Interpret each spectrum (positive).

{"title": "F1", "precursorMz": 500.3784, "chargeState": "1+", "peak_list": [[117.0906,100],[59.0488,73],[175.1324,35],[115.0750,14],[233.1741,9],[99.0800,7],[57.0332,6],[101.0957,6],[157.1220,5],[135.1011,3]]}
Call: Assigned ions: 175.1324 C9H19O3+, 117.0906 C6H13O2+, 59.0488 C3H7O+. Likely PPG (8), CC(O)COC(C)COC(C)COC(C)COC(C)COC(C)COC(C)COC(C)CO (C24H50O9, [M+NH4]+). (p = 0.72). RT 7.3 min.
Chance of each structure for C24H50O9 [M+NH4]+: PPG (8), CC(O)COC(C)COC(C)COC(C)COC(C)COC(C)COC(C)COC(C)CO (72%); CC(O)COC(C)COC(C)COC(C)COCC(C)OCC(C)OCC(C)OCC(C)O (6%); none of these (22%)

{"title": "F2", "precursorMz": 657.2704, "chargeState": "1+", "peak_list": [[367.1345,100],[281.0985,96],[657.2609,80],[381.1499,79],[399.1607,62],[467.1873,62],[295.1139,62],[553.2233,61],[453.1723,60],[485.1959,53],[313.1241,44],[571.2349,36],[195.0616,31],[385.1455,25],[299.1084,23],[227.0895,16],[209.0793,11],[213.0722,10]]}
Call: Candidate ion formulas, none certain: C29H46NaO15+, score 0.21. RT 8.1 min.

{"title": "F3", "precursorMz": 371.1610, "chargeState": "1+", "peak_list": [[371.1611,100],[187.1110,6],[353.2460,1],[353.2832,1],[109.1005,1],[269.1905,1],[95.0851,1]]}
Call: Tentative composition C20H28KO4+. This ion alone may not settle the call. (p = 0.53). RT 9.7 min.

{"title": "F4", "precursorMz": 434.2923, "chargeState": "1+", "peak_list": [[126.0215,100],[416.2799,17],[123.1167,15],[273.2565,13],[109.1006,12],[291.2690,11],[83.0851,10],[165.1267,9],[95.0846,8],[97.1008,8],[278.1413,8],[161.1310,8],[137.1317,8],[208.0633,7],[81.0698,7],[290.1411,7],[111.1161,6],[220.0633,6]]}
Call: Peaks explained: 416.2799 C22H42NO4S+, 273.2565 C20H33+, 126.0215 C2H8NO3S+, 123.1167 C9H15+. Tentatively the lipid FA 20:1;O amide of taurine (C22H43NO5S, [M+H]+). (p = 0.67). RT 7.2 min.

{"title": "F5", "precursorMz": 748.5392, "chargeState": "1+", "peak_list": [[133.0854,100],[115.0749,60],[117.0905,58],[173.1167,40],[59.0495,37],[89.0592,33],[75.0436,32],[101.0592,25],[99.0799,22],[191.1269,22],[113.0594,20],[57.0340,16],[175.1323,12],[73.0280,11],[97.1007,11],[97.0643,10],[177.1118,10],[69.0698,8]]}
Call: Main product ions: 173.1167 C9H17O3+, 133.0854 C6H13O3+, 117.0905 C6H13O2+, 115.0749 C6H11O2+. Likely formula C36H74O14 ([M+NH4]+, ion C36H78NO14+). (p = 0.81). RT 8.2 min.
Chance of each structure for C36H74O14 [M+NH4]+: CC(O)COC(C)COC(C)COC(C)COC(C)COC(C)COC(C)COC(C)COC(C)COC(C)COC(C)COCC(O)CO (in silico) (4%); OCCCOCCCOCCCOCCCOCC(COCCCOCCCOCCCOCCCO)OCCCOCCCOCCCO (3%); CC(O)COC(C)COC(C)COC(C)COC(C)COC(C)COC(C)COC(C)COC(C)COC(C)COC(C)COC(CO)CO (in silico) (3%); none of these (90%)

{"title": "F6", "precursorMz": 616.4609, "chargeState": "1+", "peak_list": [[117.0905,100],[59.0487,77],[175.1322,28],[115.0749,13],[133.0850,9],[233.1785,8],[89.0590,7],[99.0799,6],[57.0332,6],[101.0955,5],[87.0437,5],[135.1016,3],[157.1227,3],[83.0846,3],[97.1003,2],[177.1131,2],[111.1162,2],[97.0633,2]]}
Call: Fragment formulas: 117.0905 C6H13O2+, 59.0487 C3H7O+. Likely PPG (10), CC(O)COC(C)COC(C)COC(C)COC(C)COC(C)COC(C)COC(C)COC(C)COC(C)CO (C30H62O11, [M+NH4]+). (p = 0.79). RT 8.2 min.
Chance of each structure for C30H62O11 [M+NH4]+: PPG (10), CC(O)COC(C)COC(C)COC(C)COC(C)COC(C)COC(C)COC(C)COC(C)COC(C)CO (79%); CC(O)COC(C)COC(C)COC(C)COC(C)COCC(C)OCC(C)OCC(C)OCC(C)OCC(C)O (6%); none of these (15%)

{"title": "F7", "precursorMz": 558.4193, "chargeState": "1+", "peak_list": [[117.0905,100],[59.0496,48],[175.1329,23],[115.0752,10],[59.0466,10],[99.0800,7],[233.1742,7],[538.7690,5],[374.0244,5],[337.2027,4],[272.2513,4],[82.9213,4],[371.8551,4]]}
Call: Main product ions: 233.1742 C12H25O4+, 175.1329 C9H19O3+, 117.0905 C6H13O2+, 115.0752 C6H11O2+, 99.0800 C6H11O+, 59.0496 C3H7O+. Tentatively PPG (9), CC(O)COC(C)COC(C)COC(C)COC(C)COC(C)COC(C)COC(C)COC(C)CO (C27H56O10, [M+NH4]+). Likely class: Organooxygen compounds. (p = 0.70). RT 7.7 min.
Chance of each structure for C27H56O10 [M+NH4]+: PPG (9), CC(O)COC(C)COC(C)COC(C)COC(C)COC(C)COC(C)COC(C)COC(C)CO (70%); none of these (30%)

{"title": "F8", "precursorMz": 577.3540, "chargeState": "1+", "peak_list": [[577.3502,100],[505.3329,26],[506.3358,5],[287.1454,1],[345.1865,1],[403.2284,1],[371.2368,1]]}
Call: Assigned ions: 345.1865 C15H30NaO7+, 287.1454 C12H24NaO6+. Likely formula C27H54O11 ([M+Na]+, ion C27H54NaO11+). (p = 0.87). RT 7.8 min.
Chance of each structure for C27H54O11 [M+Na]+: CC(O)COC(C)COC(C)COC(C)COC(C)COC(C)COC(C)COC(C)COCCC(=O)O (29%); CCCCCCCCOCCOCCOCCOCCOCCOCCOCCOCCOCCC(=O)O (27%); none of these (44%)

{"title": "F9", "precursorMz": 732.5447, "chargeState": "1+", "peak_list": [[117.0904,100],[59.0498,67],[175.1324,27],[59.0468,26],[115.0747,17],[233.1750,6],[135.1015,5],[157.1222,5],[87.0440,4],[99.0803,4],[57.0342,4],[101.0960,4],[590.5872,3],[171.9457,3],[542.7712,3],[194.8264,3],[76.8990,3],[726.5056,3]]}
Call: Main product ions: 117.0904 C6H13O2+, 59.0498 C3H7O+. Likely PPG (12), CC(O)COC(C)COC(C)COC(C)COC(C)COC(C)COC(C)COC(C)COC(C)COC(C)COC(C)COC(C)CO (C36H74O13, [M+NH4]+). (p = 0.87). RT 9.1 min.
Chance of each structure for C36H74O13 [M+NH4]+: PPG (12), CC(O)COC(C)COC(C)COC(C)COC(C)COC(C)COC(C)COC(C)COC(C)COC(C)COC(C)COC(C)CO (87%); none of these (13%)

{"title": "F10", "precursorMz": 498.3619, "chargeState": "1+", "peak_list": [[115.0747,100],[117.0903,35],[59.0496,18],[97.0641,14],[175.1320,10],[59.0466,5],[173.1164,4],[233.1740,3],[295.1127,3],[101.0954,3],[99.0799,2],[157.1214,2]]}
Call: Fragments: 117.0903 C6H13O2+, 115.0747 C6H11O2+, 59.0496 C3H7O+. Likely formula C24H48O9 ([M+NH4]+, ion C24H52NO9+). (p = 0.86). RT 7.4 min.

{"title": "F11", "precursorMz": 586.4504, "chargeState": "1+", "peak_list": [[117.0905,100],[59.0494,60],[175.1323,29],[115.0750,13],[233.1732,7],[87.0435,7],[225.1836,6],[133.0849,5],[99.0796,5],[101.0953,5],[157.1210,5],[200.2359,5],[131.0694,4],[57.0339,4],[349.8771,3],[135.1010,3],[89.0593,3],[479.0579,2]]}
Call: Assigned ions: 117.0905 C6H13O2+, 59.0494 C3H7O+. Likely formula C29H60O10 ([M+NH4]+, ion C29H64NO10+). (p = 0.87). RT 7.9 min.
Chance of each structure for C29H60O10 [M+NH4]+: CCOC(C)COC(C)COC(C)COC(C)COC(C)COC(C)COC(C)COC(C)COC(C)CO (45%); CCOCC(C)OCC(C)OCC(C)OCC(C)OCC(C)OCC(C)OCC(C)OCC(C)OCC(C)O (24%); none of these (31%)

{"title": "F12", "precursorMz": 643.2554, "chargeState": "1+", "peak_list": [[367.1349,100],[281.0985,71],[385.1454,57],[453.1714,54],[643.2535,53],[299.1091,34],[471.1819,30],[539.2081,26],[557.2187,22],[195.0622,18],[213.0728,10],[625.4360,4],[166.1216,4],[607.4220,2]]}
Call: Assigned ions: 385.1454 C16H26NaO9+, 367.1349 C16H24NaO8+, 281.0985 C12H18NaO6+. Likely CC(O)CC(=O)OC(C)CC(=O)OC(C)CC(=O)OC(C)CC(=O)OC(C)CC(=O)OC(C)CC(=O)OC(C)CC(=O)O (C28H44O15, [M+Na]+). (p = 0.79). RT 7.7 min.
Chance of each structure for C28H44O15 [M+Na]+: CC(O)CC(=O)OC(C)CC(=O)OC(C)CC(=O)OC(C)CC(=O)OC(C)CC(=O)OC(C)CC(=O)OC(C)CC(=O)O (79%); none of these (21%)

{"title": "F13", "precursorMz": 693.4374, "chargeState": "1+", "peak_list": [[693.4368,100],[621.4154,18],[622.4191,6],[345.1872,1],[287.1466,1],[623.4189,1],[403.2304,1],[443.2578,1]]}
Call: Fragment formulas: 621.4154 C30H62NaO11+, 345.1872 C15H30NaO7+, 287.1466 C14H23O6+. Tentative composition C33H66NaO13+. (p = 0.62). RT 8.7 min.
Chance of each structure for C33H66O13 [M+Na]+: CC(O)COC(C)COC(C)COC(C)COC(C)COC(C)COC(C)COC(C)COC(C)COC(C)COCCC(=O)O (49%); none of these (51%)

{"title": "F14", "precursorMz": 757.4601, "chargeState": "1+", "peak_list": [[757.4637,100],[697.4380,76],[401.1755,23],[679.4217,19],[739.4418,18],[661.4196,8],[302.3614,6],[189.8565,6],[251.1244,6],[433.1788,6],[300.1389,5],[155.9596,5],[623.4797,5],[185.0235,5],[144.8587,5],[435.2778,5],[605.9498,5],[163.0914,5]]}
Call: Tentative composition C42H65N2O10+. A better scan would help confirm this. (p = 0.85). RT 8.2 min.

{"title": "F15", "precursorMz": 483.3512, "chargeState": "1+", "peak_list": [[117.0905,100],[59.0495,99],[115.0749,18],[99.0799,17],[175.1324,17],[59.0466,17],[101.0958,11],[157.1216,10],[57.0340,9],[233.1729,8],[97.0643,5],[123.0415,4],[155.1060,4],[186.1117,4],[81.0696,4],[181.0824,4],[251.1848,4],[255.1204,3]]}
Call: Main product ions: 117.0905 C6H13O2+, 115.0749 C6H11O2+, 99.0799 C6H11O+, 59.0495 C3H7O+. Tentatively PPG (8), CC(O)COC(C)COC(C)COC(C)COC(C)COC(C)COC(C)COC(C)CO (C24H50O9, [M+H]+). (p = 0.66). RT 7.3 min.
Chance of each structure for C24H50O9 [M+H]+: PPG (8), CC(O)COC(C)COC(C)COC(C)COC(C)COC(C)COC(C)COC(C)CO (66%); none of these (34%)

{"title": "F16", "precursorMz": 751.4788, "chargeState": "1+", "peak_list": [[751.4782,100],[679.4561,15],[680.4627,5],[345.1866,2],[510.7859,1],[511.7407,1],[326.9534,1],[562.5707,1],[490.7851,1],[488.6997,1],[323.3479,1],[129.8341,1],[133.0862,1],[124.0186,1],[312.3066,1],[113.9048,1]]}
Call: The ion is C44H68N2O6P+. A better scan would help confirm this. (p = 0.92). RT 9.0 min.

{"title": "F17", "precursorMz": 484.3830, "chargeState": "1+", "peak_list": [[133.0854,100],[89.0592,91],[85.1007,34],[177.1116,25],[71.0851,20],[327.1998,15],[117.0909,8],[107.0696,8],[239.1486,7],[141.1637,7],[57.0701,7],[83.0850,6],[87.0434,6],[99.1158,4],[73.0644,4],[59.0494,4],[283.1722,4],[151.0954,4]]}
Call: Tentatively CCCCCCCCCCOCCOCCOCCOCCOCCOCCOCCO or a related isomer (C24H50O8, [M+NH4]+). (p = 0.67). RT 9.3 min.
Chance of each structure for C24H50O8 [M+NH4]+: CCCCCCCCCCOCCOCCOCCOCCOCCOCCOCCO (67%); none of these (33%)

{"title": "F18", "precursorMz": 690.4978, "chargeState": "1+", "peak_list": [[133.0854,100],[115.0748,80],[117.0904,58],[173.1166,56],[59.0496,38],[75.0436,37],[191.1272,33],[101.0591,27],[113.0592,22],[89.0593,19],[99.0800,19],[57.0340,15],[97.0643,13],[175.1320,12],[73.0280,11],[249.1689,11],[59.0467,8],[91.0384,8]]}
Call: Assigned ions: 173.1166 C9H17O3+, 133.0854 C6H13O3+, 117.0904 C6H13O2+, 115.0748 C6H11O2+. Likely formula C33H68O13 ([M+NH4]+, ion C33H72NO13+). (p = 0.82). RT 7.6 min.

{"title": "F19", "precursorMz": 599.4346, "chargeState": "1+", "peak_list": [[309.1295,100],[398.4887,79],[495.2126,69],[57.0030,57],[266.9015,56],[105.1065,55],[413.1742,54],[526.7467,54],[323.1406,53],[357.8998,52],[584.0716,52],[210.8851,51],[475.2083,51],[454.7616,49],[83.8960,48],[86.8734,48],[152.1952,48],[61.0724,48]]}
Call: Tentative composition C30H63O11+. A better scan would help confirm this. RT 8.3 min.

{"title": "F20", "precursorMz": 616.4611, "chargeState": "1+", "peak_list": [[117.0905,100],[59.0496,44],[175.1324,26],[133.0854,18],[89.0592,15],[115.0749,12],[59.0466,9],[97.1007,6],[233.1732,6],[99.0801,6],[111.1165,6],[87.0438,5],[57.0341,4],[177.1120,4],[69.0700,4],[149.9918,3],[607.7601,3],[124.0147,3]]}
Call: Fragment formulas: 117.0905 C6H13O2+, 59.0496 C3H7O+. Tentatively PPG (10), CC(O)COC(C)COC(C)COC(C)COC(C)COC(C)COC(C)COC(C)COC(C)COC(C)CO (C30H62O11, [M+NH4]+). Likely class: Organooxygen compounds. (p = 0.64). RT 8.3 min.
Chance of each structure for C30H62O11 [M+NH4]+: PPG (10), CC(O)COC(C)COC(C)COC(C)COC(C)COC(C)COC(C)COC(C)COC(C)COC(C)CO (64%); CC(O)COC(C)COC(C)COC(C)COC(C)COCC(C)OCC(C)OCC(C)OCC(C)OCC(C)O (7%); none of these (29%)

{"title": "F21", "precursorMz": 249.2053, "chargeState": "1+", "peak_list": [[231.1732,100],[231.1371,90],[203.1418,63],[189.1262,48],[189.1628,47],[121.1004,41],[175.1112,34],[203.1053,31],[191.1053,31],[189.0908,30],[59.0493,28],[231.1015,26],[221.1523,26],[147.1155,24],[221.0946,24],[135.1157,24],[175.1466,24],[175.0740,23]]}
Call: Tentative composition C13H29O4+. The call may need more than this one scan. RT 7.3 min.

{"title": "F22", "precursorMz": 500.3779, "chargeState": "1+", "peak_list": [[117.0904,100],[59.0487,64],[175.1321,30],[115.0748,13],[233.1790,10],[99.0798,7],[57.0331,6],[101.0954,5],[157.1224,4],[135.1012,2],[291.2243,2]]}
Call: Likely PPG (8), CC(O)COC(C)COC(C)COC(C)COC(C)COC(C)COC(C)COC(C)CO (C24H50O9, [M+NH4]+). (p = 0.71). RT 7.3 min.
Chance of each structure for C24H50O9 [M+NH4]+: PPG (8), CC(O)COC(C)COC(C)COC(C)COC(C)COC(C)COC(C)COC(C)CO (71%); CC(O)COC(C)COC(C)COC(C)COCC(C)OCC(C)OCC(C)OCC(C)O (6%); none of these (23%)

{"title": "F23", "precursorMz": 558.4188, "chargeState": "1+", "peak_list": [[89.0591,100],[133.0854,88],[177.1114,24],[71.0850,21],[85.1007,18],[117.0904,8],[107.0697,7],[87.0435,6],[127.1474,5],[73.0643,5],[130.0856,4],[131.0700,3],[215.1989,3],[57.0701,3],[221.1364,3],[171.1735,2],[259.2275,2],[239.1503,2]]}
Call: Tentatively CCCCCCCCCOCCOCCOCCOCCOCCOCCOCCOCCOCCO (C27H56O10, [M+NH4]+). (p = 0.54). RT 9.1 min.
Chance of each structure for C27H56O10 [M+NH4]+: CCCCCCCCCOCCOCCOCCOCCOCCOCCOCCOCCOCCO (54%); none of these (46%)

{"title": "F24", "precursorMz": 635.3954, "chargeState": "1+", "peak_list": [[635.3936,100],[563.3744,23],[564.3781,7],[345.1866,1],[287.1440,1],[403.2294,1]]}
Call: Likely formula C30H60O12 ([M+Na]+, ion C30H60NaO12+). This ion alone may not settle the call. (p = 0.90). RT 8.3 min.

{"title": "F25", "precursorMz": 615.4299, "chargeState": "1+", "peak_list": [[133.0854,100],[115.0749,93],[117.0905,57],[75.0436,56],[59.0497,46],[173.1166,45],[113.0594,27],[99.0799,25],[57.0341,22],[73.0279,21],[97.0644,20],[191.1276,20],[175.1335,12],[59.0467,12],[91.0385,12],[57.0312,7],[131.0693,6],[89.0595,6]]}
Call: Fragments: 173.1166 C9H17O3+, 133.0854 C6H13O3+, 117.0905 C6H13O2+, 115.0749 C6H11O2+, 75.0436 C3H7O2+, 59.0497 C3H7O+. Tentatively CC(O)COC(C)COC(C)COC(COCC(C)OCC(C)OC(C)CO)COCC(C)OCC(C)OC(C)CO or a related isomer (C30H62O12, [M+H]+). (p = 0.52). RT 7.1 min.
Chance of each structure for C30H62O12 [M+H]+: CC(O)COC(C)COC(C)COCC(COCC(C)OCC(C)OCC(C)O)OCC(C)OCC(C)OCC(C)O (7%); CC(CO)OCC(C)OCC(C)OCC(C)OCC(C)OCC(C)OCC(C)OCC(C)OCC(C)OCC(O)CO (in silico) (5%); COCCOCC(O)COC(C)COC(C)COC(C)COC(C)COC(C)COC(C)COC(C)COC(C)CO (4%); CC(O)COC(C)COC(C)COC(COCC(C)OCC(C)OC(C)CO)COCC(C)OCC(C)OC(C)CO (3%); none of these (81%)

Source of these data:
Source given for the study: environmental samples
Acquired on: LTQ Orbitrap Elite
Sample metadata: material: sea spray aerosol on filter
Dataset: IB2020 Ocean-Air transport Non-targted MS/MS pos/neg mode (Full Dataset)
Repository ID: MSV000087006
